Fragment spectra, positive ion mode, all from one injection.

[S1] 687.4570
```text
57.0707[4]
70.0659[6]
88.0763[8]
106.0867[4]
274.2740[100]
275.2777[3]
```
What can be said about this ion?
Fragments with one fitting formula: 88.0763 C4H10NO+. Tentative formulas, best first: C39H63N2O8+ 0.17; C32H68N2O11P+ 0.11. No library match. Collision energy 27.5.

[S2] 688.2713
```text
108.0448[9] C6H6NO+
110.0970[6] C7H12N+
122.0603[7] C7H8NO+
124.0760[23] C7H10NO+
136.0759[7] C8H10NO+
138.0914[10] C8H12NO+
146.0600[9] C9H8NO+
166.0864[12] C9H12NO2+
168.0658[13] C8H10NO3+
172.0394[17] C10H6NO2+
174.0553[8] C10H8NO2+
190.0500[31] C10H8NO3+
204.0658[19] C11H10NO3+
206.0812[7] C11H12NO3+
297.1234[11] C17H17N2O3+
325.1183[52] C18H17N2O4+
494.1922[100] C26H28N3O7+
526.2179[19] C27H32N3O8+
```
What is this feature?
Best ion formula, uncertain: C33H42N3O13+. Collision energy 27.5.

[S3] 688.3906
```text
67.0551[38] C5H7+
79.0549[48] C6H7+
81.0342[44] C5H5O+
81.0706[36] C6H9+
91.0548[50] C7H7+
93.0705[46] C7H9+
95.0497[27] C6H7O+
105.0703[35] C8H9+
119.0859[22] C9H11+
147.1169[26] C11H15+
193.1225[24] C12H17O2+
211.1330[34] C12H19O3+
267.1592[39] C15H23O4+
274.2743[22] C16H36NO2+
281.1747[53] C16H25O4+
285.1699[33] C15H25O5+
473.2898[100]
491.3010[72] C28H43O7+
```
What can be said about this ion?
Ion formula C34H58NO13+; adduct and structure open. Collision energy 27.5.

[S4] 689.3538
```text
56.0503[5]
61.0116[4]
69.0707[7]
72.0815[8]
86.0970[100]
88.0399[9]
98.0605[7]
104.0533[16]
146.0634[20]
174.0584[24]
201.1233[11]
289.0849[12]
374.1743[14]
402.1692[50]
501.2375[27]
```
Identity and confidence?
Fragments with one fitting formula: 98.0605 C5H8NO+, 88.0399 C3H6NO2+, 86.0970 C5H12N+. Possible markers: 86.0970 (leucine or isoleucine immonium). No formula scored well. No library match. Collision energy 27.5.

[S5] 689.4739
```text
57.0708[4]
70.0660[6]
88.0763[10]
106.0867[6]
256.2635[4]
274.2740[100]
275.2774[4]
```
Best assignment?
Fragments with one fitting formula: 106.0867 C4H12NO2+, 88.0763 C4H10NO+. No formula scored well. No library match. Collision energy 27.5.

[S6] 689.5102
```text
55.0551[7] C4H7+
57.0708[4] C4H9+
60.0453[57] C2H6NO+
67.0550[10] C5H7+
69.0706[8] C5H9+
70.0660[4]
81.0706[10] C6H9+
83.0863[5] C6H11+
95.0861[13] C7H11+
97.1018[4]
109.1016[5] C8H13+
254.2844[12] C17H36N+
266.2841[6] C18H36N+
284.2948[42] C18H38NO+
302.3053[100] C18H40NO2+
303.3087[4]
370.2021[4]
388.2117[10] C22H30NO5+
```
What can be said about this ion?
Best ion formula, uncertain: C40H69N2O7+. Collision energy 27.5.

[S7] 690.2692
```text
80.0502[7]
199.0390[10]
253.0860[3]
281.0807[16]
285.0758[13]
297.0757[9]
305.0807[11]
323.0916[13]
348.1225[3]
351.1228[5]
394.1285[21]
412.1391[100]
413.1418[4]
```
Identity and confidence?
Tentative formulas, best first: C41H40NO9+ 0.40. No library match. Collision energy 27.5.

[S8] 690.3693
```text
67.0550[19] C5H7+
79.0549[25] C6H7+
81.0341[38] C5H5O+
81.0706[24] C6H9+
93.0704[30] C7H9+
95.0860[26] C7H11+
107.0859[21] C8H11+
135.1169[29] C10H15+
145.1012[19] C11H13+
163.1118[45] C11H15O+
193.1225[24] C12H17O2+
211.1328[33] C12H19O3+
227.1276[45] C12H19O4+
267.1590[25] C15H23O4+
283.1539[60] C15H23O5+
285.1695[52] C15H25O5+
475.2687[28]
493.2794[100] C27H41O8+
```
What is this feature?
A weak lead: MGDG 24:5;O4, C33H52O14, [M+NH4]+. Collision energy 27.5.

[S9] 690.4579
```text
70.0659[6] C4H8N+
83.0135[6] C4H3O2+
84.0815[5] C5H10N+
111.0809[8] C7H11O+
122.0967[8] C8H12N+
136.1122[7] C9H14N+
150.0915[6] C9H12NO+
162.1280[5] C11H16N+
164.1436[42] C11H18N+
168.1019[5] C9H14NO2+
182.1178[31] C10H16NO2+
234.1488[8] C14H20NO2+
236.1647[7] C14H22NO2+
292.1907[12] C17H26NO3+
308.1857[23] C17H26NO4+
434.2175[100] C23H32NO7+
435.2208[5]
690.4578[98] C39H64NO9+ precursor
```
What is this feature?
Best ion formula, uncertain: C39H64NO9+. Collision energy 27.5.

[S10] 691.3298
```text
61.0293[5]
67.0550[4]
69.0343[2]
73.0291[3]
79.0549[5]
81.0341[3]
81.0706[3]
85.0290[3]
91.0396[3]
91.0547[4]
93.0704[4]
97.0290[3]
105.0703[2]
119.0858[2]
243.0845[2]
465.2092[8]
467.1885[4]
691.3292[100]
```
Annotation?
Fragments with one fitting formula: 119.0858 C9H11+, 105.0703 C8H9+, 97.0290 C5H5O2+, 93.0704 C7H9+, 91.0547 C7H7+, 91.0396 C3H7O3+, 85.0290 C4H5O2+, 81.0341 C5H5O+. Possible markers: 91.0547 (benzyl or tropylium). No formula scored well. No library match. Collision energy 27.5.

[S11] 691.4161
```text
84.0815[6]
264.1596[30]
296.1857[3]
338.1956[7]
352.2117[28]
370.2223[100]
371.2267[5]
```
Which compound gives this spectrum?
Tentative formulas, best first: C37H59N2O10+ 0.32. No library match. Collision energy 27.5.

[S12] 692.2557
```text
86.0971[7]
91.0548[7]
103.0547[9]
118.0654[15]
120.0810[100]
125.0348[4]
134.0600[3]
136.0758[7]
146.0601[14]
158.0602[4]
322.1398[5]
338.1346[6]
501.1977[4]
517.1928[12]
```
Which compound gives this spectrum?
Fragments with one fitting formula: 136.0758 C8H10NO+, 120.0810 C8H10N+, 118.0654 C8H8N+, 103.0547 C8H7+, 91.0548 C7H7+, 86.0971 C5H12N+. Possible markers: 120.0810 (phenylalanine immonium). No formula scored well. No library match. Collision energy 27.5.

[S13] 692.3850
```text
67.0550[29] C5H7+
79.0549[35] C6H7+
81.0342[97] C5H5O+
81.0705[36] C6H9+
83.0498[25] C5H7O+
83.0862[33] C6H11+
85.0291[37] C4H5O2+
91.0548[49] C7H7+
95.0497[39] C6H7O+
105.0703[32] C8H9+
119.0858[25] C9H11+
193.1224[65] C12H17O2+
211.1328[100] C12H19O3+
267.1591[39] C15H23O4+
285.1696[90] C15H25O5+
459.2739[25]
477.2846[27]
495.2953[81] C27H43O8+
```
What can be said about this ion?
A weak lead: MGDG 24:4;O4, C33H54O14, [M+NH4]+. Collision energy 27.5.

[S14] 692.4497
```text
60.0816[6] C3H10N+
71.0738[3]
86.0971[29] C5H12N+
98.9847[3]
125.0001[19] C2H6O4P+
184.0734[100] C5H15NO4P+
692.4547[8] C35H67NO10P+ precursor
```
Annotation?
Best ion formula, uncertain: C35H67NO10P+. Collision energy 27.5.

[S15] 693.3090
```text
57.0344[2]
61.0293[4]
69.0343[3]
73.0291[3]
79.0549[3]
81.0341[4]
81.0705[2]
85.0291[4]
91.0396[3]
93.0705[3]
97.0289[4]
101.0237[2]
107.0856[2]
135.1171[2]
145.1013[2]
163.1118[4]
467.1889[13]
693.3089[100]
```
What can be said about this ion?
Fragments with one fitting formula: 163.1118 C11H15O+, 145.1013 C11H13+, 135.1171 C10H15+, 107.0856 C8H11+, 101.0237 C4H5O3+, 97.0289 C5H5O2+, 91.0396 C3H7O3+, 81.0705 C6H9+, 81.0341 C5H5O+. No formula scored well. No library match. Collision energy 27.5.

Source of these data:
Species named by the depositors: Stemona japonica
Acquired on: Q Exactive
Data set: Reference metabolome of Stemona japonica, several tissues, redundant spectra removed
